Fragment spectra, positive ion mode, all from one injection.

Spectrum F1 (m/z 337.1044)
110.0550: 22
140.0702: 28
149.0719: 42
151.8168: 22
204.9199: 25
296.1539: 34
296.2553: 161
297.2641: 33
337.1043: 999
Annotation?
Ion formula C18H18NaO5+; adduct and structure open. This ion alone may not settle the call. Retention time: 265 s.

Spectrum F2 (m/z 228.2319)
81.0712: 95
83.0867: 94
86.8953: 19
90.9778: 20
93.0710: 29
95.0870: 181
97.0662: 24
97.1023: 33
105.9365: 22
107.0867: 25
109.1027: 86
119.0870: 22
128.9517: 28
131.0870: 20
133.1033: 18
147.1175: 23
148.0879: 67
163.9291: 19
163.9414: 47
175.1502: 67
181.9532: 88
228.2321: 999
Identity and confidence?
Ion formula C14H30NO+; adduct and structure open. A better scan would help confirm this. Retention time: 259 s.

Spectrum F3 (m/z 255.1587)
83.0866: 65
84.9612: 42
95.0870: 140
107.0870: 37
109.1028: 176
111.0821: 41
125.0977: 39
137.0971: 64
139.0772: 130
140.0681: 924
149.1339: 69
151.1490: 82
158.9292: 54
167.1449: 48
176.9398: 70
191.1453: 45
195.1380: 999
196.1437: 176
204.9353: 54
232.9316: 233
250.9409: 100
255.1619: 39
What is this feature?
Ion C14H23O4+, likely [M+H]+ of C14H22O4; structure open. Some main peaks are unassigned, so the spectrum may be mixed. Retention time: 253 s.

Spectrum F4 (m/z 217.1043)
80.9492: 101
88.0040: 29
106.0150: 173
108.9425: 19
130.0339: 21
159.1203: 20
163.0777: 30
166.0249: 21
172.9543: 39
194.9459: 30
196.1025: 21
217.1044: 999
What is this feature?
Likely inorganic or metal-containing ion. A better scan would help confirm this. Retention time: 264 s.

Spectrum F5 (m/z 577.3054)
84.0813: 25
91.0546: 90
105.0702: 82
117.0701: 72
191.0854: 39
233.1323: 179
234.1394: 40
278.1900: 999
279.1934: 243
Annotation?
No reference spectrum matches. No formula scored well. Small ions: 117.0701 C9H9+, 105.0702 C8H9+, 91.0546 C7H7+. Retention time: 260 s.

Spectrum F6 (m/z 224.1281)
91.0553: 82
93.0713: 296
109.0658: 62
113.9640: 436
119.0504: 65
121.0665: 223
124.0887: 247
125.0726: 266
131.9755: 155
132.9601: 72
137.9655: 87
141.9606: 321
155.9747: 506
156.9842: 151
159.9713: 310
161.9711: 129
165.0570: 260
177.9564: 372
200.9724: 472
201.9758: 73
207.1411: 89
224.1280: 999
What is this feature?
Tentative composition C12H18NO3+. This ion alone may not settle the call. Some main peaks are unassigned, so the spectrum may be mixed. Retention time: 259 s.

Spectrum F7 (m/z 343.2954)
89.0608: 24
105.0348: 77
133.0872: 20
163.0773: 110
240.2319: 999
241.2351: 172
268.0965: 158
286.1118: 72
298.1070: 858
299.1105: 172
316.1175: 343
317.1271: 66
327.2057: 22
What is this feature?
Ion formula C19H39N2O3+; adduct and structure open. A better scan would help confirm this. Some main peaks are unassigned, so the spectrum may be mixed. Retention time: 257 s.

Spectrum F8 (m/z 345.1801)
268.0966: 999 (C16H14NO3+ (loss of C3H11NO))
269.0999: 205
286.1072: 424 (C16H16NO4+ (loss of C3H9N))
287.1104: 89
298.1074: 35
300.1227: 94 (C17H18NO4+ (loss of C2H7N))
301.1322: 20
What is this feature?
Tentative composition C19H25N2O4+. Retention time: 261 s.
Possible structures for C19H21NO4 [M+NH4]+ (probability): CCCOC(=O)c1cccc(N2C(=O)C3C4CCC(C4)C3C2=O)c1, p=12%; CC(C)OC(=O)c1cccc(N2C(=O)C3C4CCC(C4)C3C2=O)c1, p=8%; CC(C)OC(=O)c1cc2cc3c4c(c2oc1=O)CCCN4CCC3, p=4%; not listed, p=76%

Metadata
Listed for the study as a whole: Homo sapiens, environmental samples
Acquired on: Orbitrap (Q-Exactive)
Study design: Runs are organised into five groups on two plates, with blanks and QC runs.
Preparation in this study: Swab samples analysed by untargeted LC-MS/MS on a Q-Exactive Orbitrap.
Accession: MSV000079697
